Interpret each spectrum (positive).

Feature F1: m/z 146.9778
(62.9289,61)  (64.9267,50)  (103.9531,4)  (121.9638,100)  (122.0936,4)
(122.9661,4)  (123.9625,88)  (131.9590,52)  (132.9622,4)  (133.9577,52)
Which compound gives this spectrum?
Likely inorganic or metal-containing ion. RT = 729 s

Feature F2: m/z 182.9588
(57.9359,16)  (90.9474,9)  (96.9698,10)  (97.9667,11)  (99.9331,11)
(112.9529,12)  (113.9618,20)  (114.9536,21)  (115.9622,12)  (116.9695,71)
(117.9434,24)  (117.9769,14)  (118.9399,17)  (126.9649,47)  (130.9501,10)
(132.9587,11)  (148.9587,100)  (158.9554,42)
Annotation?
Likely inorganic or metal-containing ion. RT = 731 s

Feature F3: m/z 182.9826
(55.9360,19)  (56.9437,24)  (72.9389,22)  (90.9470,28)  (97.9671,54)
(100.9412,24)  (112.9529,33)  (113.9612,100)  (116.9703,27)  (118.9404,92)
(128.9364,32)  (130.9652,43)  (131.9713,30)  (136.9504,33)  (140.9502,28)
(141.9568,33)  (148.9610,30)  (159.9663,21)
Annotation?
Likely inorganic or metal-containing ion. RT = 747 s

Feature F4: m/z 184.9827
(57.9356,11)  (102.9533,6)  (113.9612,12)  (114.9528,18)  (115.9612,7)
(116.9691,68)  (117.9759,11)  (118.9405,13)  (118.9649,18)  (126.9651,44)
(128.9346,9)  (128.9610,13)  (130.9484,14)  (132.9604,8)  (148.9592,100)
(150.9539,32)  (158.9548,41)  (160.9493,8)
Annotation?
Likely inorganic or metal-containing ion. RT = 732 s

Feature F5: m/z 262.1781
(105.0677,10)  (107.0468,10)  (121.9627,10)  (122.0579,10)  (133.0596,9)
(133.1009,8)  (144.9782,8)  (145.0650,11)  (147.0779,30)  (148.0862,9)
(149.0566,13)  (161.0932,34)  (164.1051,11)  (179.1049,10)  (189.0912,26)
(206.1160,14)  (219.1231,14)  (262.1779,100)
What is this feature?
Composition C16H24NO2+; not identified further. A better scan would help confirm this. RT = 728 s

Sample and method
Species: Mus musculus
Mass spectrometer: impact
Method: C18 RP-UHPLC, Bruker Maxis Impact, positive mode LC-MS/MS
